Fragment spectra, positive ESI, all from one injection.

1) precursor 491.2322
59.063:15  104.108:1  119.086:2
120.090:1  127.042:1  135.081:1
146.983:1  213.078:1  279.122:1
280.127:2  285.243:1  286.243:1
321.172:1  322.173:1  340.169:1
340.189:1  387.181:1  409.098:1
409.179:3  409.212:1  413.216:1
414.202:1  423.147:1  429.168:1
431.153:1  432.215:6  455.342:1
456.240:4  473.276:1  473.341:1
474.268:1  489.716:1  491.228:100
Small ions: 135.081 C9H11O+, 119.086 C9H11+. No confident formula. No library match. RT = 1.0 min

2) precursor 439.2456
111.044:5(C6H7O2+)  117.074:4  119.086:100(C9H11+)
133.065:14(C9H9O+)  135.079:3  261.112:61(C15H17O4+)
263.127:6(C15H19O4+)  305.123:3  305.174:9(C18H25O4+)
319.154:3  422.334:3  439.247:79(C27H35O5+ (precursor))
Ion formula probably C27H35O5+. (p = 0.57). RT = 1.0 min

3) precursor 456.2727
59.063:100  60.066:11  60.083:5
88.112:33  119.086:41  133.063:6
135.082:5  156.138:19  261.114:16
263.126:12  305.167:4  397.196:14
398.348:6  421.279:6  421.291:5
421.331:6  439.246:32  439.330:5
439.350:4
Neutral losses: NH3 to 439.246. Small ions: 119.086 C9H11+, 88.112 C5H14N+. No confident formula. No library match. RT = 1.0 min

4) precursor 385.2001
133.064:100(C9H9O+)  235.130:8  251.127:55(C14H19O4+)
367.183:4  367.198:4  385.200:23(C23H29O5+ (precursor))
Likely formula C23H28O5 ([M+H]+, ion C23H29O5+). (p = 0.86). RT = 1.0 min

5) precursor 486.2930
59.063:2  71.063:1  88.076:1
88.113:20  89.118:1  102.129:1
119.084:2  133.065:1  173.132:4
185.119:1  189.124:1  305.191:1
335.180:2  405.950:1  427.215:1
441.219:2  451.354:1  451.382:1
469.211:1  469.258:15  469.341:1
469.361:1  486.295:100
Small ions: 102.129 C6H16N+, 88.113 C5H14N+. No confident formula. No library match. RT = 1.0 min

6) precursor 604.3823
87.045:1(C4H7O2+)  104.109:1  121.064:1(C8H9O+)
163.075:2(C10H11O2+)  177.127:10(C12H17O+)  207.102:15(C12H15O3+)
219.134:2  263.165:25(C16H23O3+)  454.174:2
475.231:10(C26H35O8+)  531.294:7(C30H43O8+ (C4H11N lost))  544.273:1
545.201:4  573.281:1  586.321:1
587.354:3(C34H51O8+ (NH3 lost))  604.382:100(C34H54NO8+ (precursor))
[M+NH4]+ of C34H50O8; best candidate, uncertain: Cc1cc(CCC(=O)OCCOCCOCCOC(=O)CCc2cc(C)c(O)c(C(C)(C)C)c2)cc(C(C)(C)C)c1O. Class: Benzene and substituted derivatives. (p = 0.53). RT = 1.0 min.
Chance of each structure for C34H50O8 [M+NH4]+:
- 53% Cc1cc(CCC(=O)OCCOCCOCCOC(=O)CCc2cc(C)c(O)c(C(C)(C)C)c2)cc(C(C)(C)C)c1O
- 5% Cc1cc(O)c(C(C)(C)C)cc1CCC(=O)OCCOCCOCCOC(=O)CCc1cc(C(C)(C)C)c(O)cc1C
- 42% other

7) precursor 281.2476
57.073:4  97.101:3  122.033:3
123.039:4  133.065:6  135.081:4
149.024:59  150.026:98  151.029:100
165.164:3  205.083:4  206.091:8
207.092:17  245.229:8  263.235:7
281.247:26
Ion formula probably C18H33O2+. This ion alone may not settle the call. Some main peaks are unassigned, so the spectrum may be mixed. RT = 1.0 min

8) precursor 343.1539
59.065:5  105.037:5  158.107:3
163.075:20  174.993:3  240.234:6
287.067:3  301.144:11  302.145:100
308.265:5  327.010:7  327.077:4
Ion formula probably C20H23O5+. RT = 1.1 min

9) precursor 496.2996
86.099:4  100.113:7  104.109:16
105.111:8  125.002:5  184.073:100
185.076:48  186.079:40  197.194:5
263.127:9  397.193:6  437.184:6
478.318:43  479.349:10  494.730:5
Likely formula C23H46NO8P ([M+H]+, ion C23H47NO8P+). RT = 1.1 min

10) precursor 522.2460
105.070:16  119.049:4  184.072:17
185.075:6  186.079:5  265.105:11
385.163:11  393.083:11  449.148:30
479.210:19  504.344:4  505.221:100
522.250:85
Neutral losses: NH3 to 505.221. Small ions: 105.070 C8H9+. No confident formula. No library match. RT = 1.1 min

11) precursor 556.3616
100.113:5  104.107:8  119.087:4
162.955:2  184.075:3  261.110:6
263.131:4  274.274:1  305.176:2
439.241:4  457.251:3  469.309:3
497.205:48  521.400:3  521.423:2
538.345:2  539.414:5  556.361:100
Small ions: 104.107 C5H14NO+, 100.113 C6H14N+. Commonly read as 104.107 (choline), though other structures fit. No confident formula. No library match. RT = 1.1 min

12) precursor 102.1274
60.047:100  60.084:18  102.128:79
Ion formula probably C6H16N+. RT = 1.1 min

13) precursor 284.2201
57.072:5  85.065:6(C5H9O+)  98.983:4
105.070:4  107.086:25(C8H11+)  133.102:7(C10H13+)
189.162:12  207.172:100  235.169:64(C15H23O2+ (CH7NO lost))
267.195:41(C16H27O3+ (NH3 lost))  284.222:36(C16H30NO3+ (precursor))
The ion is C16H30NO3+. (p = 1.00). RT = 1.1 min

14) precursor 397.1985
69.035:1  83.050:1  91.055:2(C7H7+)
95.050:2(C6H7O+)  101.023:3(C4H5O3+)  105.070:2(C8H9+)
107.086:9(C8H11+)  111.043:1  113.061:1
119.086:22(C9H11+)  129.055:3(C6H9O3+)  133.065:12(C9H9O+)
133.101:2(C10H13+)  135.081:27(C9H11O+)  145.101:2(C11H13+)
149.095:4(C10H13O+)  156.095:1  157.101:3(C12H13+)
161.097:3(C11H13O+)  171.117:3(C13H15+)  173.095:2(C12H13O+)
175.111:1  199.111:5(C14H15O+)  207.102:22(C12H15O3+)
217.122:2(C14H17O2+)  263.128:31(C15H19O4+)  397.201:100(C24H29O5+ (precursor))
Ion formula probably C24H29O5+. (p = 0.58). RT = 1.1 min.
Chance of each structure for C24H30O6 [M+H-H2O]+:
- 10% Dimethyldibenzylidene sorbitol, Cc1ccc(C2OC3COC(c4ccc(C)c(C)c4)OC3C(C(O)CO)O2)cc1C
- 3% Cc1cc(C)cc(C2OC3COC(c4cc(C)cc(C)c4)OC3C(C(O)CO)O2)c1
- 87% other

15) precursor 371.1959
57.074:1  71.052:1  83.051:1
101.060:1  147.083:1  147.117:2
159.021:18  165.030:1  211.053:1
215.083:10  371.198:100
Likely metal adduct ion. (p = 0.51). RT = 1.2 min

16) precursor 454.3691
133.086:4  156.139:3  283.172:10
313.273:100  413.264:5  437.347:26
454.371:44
Ion formula probably C23H52NO7+. RT = 1.5 min

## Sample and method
Organism: Mus musculus
Sample: time: 16 weeks of age; treatment: control diet; strain: C57BL/6; material: plasma
Study: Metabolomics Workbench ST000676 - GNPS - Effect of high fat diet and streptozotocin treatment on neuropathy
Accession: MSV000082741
